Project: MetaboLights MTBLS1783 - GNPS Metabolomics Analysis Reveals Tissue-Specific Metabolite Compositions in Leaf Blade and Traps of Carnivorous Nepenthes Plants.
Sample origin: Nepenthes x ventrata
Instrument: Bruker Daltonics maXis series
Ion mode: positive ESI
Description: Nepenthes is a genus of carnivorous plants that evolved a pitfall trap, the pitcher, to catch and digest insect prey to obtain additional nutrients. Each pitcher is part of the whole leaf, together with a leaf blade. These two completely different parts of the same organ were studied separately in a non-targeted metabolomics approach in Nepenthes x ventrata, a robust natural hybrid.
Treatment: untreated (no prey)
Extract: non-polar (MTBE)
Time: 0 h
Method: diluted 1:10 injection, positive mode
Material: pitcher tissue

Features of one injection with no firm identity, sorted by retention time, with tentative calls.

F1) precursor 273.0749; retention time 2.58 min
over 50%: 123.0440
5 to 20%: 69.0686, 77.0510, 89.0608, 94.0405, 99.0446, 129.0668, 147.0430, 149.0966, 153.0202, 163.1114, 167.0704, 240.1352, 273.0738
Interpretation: Ion formula probably C15H13O5+. (p = 0.57).
Peaks:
m/z 99.0446 C5H7O2+
m/z 123.0440 C7H7O2+
m/z 147.0430 C9H7O2+
m/z 273.0738 C15H13O5+ (precursor)

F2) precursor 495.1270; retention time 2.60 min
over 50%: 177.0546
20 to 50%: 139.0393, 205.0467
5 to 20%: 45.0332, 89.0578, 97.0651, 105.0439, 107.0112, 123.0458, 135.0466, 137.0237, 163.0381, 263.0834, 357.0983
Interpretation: Ion formula probably C26H23O10+. This scan alone may not settle the call. (p = 0.80).
Peaks:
m/z 45.0332 C2H5O+
m/z 97.0651 C6H9O+
m/z 137.0237 C7H5O3+
m/z 139.0393 C7H7O3+
m/z 163.0381 C9H7O3+
m/z 177.0546 C10H9O3+

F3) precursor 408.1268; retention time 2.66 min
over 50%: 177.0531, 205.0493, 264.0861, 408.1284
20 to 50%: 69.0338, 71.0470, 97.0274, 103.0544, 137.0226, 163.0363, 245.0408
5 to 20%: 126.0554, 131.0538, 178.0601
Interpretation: Neutral losses: C8H13NO5 to 205.0493. Fragments with one fitting formula: 126.0554 C6H8NO2+, 103.0544 C8H7+, 69.0338 C4H5O+.

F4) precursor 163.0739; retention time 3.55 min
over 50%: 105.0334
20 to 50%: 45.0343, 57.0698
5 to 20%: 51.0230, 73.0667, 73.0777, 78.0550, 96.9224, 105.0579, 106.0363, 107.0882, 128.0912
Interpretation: Likely formula C10H10O2 ([M+H]+, ion C10H11O2+). This scan alone may not settle the call. (p = 0.77).
Structure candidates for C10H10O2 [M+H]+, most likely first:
Benzoylacetone, CC(=O)CC(=O)c1ccccc1 0.31
1-(7-methoxycyclohepta-1,3,4,6-tetraen-1-yl)ethanone, COC1=CC=C=CC=C1C(C)=O 0.09
1-phenylbutane-1,2-dione, CCC(=O)C(=O)c1ccccc1 0.03
Allyl benzoate, C=CCOC(=O)c1ccccc1 0.03
none of these 0.54
Peaks:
m/z 45.0343 C2H5O+
m/z 51.0230 C4H3+
m/z 105.0334 C7H5O+ (C3H6O lost)

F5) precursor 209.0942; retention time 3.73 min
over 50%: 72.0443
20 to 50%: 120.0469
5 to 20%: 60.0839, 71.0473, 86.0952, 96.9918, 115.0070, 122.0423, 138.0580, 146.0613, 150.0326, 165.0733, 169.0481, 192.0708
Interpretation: Likely formula C7H16N2O3S ([M+H]+, ion C7H17N2O3S+). (p = 0.89).
Peaks:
m/z 72.0443 C3H6NO+
m/z 96.9918 C4HO3+
m/z 120.0469 C4H10NOS+ (C3H7NO2 lost)
m/z 138.0580 C4H12NO2S+ (C3H5NO lost)

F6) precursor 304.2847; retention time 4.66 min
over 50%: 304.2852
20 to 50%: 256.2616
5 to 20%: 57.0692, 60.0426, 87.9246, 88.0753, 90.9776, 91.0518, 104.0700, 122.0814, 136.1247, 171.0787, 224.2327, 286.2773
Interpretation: Fragments with one fitting formula: 122.0814 C4H12NO3+, 104.0700 C4H10NO2+, 88.0753 C4H10NO+, 57.0692 C4H9+.

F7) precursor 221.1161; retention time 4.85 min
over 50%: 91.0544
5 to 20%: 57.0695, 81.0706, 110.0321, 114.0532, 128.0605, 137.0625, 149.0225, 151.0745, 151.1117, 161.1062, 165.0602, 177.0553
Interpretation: Likely formula C13H16O3 ([M+H]+, ion C13H17O3+). (p = 0.86).
Peaks:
m/z 57.0695 C4H9+
m/z 81.0706 C6H9+
m/z 91.0544 C7H7+
m/z 149.0225 C8H5O3+ (C5H12 lost)
m/z 151.0745 C9H11O2+ (C4H6O lost)
m/z 151.1117 C10H15O+ (C3H2O2 lost)
m/z 177.0553 C10H9O3+ (C3H8 lost)

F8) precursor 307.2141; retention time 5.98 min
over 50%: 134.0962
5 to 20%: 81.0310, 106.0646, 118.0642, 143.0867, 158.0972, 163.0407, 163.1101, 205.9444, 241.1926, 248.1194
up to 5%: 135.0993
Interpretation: Ranked ion formulas (unconfirmed): C21H27N2+, score 0.33. Fragments with one fitting formula: 134.0962 C9H12N+, 118.0642 C8H8N+, 106.0646 C7H8N+.

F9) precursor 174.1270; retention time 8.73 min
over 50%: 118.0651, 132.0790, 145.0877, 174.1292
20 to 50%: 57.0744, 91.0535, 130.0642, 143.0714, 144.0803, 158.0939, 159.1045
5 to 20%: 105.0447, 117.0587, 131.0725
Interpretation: Neutral losses: C4H8 to 118.0651. Fragments with one fitting formula: 144.0803 C10H10N+, 130.0642 C9H8N+, 118.0651 C8H8N+, 91.0535 C7H7+.

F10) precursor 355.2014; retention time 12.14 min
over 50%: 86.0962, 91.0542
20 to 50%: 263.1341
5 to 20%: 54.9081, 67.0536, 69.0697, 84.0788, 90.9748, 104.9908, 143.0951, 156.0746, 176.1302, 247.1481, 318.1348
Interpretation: Ion formula probably C21H27N2O3+. This scan alone may not settle the call. (p = 0.88).
Peaks:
m/z 67.0536 C5H7+
m/z 69.0697 C5H9+
m/z 86.0962 C5H12N+
m/z 91.0542 C7H7+
m/z 176.1302 C11H16N2+•
m/z 247.1481 C19H19+

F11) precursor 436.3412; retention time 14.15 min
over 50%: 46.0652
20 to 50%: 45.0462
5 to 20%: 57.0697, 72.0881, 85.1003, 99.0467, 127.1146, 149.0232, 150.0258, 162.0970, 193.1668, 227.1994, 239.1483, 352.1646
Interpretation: Composition C26H46NO4+; not identified further. This scan alone may not settle the call. (p = 0.90).
Peaks:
m/z 57.0697 C4H9+
m/z 85.1003 C6H13+
m/z 149.0232 C8H5O3+
m/z 227.1994 C14H27O2+

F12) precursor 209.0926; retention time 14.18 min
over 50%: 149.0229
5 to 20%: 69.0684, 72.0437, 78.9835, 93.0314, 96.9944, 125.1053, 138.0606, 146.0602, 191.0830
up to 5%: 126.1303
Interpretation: Neutral losses: H2O to 191.0830. Fragments with one fitting formula: 72.0437 C3H6NO+.

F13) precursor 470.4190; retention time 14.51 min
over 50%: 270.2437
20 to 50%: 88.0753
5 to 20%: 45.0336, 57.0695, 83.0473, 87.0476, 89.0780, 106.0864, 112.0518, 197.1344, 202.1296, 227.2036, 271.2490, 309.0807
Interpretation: Ion formula probably C28H56NO4+.

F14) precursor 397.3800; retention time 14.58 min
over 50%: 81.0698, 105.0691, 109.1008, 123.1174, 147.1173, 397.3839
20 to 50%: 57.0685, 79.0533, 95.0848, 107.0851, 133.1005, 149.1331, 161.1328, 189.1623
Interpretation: Ion formula probably C29H49+. (p = 0.68).
Peaks:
m/z 79.0533 C6H7+
m/z 81.0698 C6H9+
m/z 95.0848 C7H11+
m/z 105.0691 C8H9+
m/z 107.0851 C8H11+
m/z 109.1008 C8H13+
m/z 123.1174 C9H15+
m/z 133.1005 C10H13+
m/z 147.1173 C11H15+
m/z 149.1331 C11H17+
m/z 161.1328 C12H17+
m/z 397.3839 C29H49+ (precursor)

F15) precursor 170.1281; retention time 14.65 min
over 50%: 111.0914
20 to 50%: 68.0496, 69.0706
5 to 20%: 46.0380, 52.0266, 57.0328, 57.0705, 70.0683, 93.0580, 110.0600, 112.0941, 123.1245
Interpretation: Likely formula C8H15N3O ([M+H]+, ion C8H16N3O+). (p = 0.87).
Structure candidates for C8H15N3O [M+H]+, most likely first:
N-[(1-methylpiperidin-4-ylidene)amino]acetamide, CC(=O)NN=C1CCN(C)CC1 0.05
N'-(5,5-dimethyl-3,4-dihydropyrrol-2-yl)acetohydrazide, CC(=O)NNC1=NC(C)(C)CC1 0.04
1-(3-amino-3,8-diazabicyclo[3.2.1]octan-8-yl)ethanone, CC(=O)N1C2CCC1CN(N)C2 0.03
none of these 0.88
Peaks:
m/z 57.0328 C3H5O+
m/z 57.0705 C4H9+
m/z 68.0496 C4H6N+
m/z 69.0706 C5H9+
m/z 93.0580 C6H7N+•
m/z 110.0600 C6H8NO+ (C2H8N2 lost)
m/z 111.0914 C6H11N2+ (C2H5NO lost)
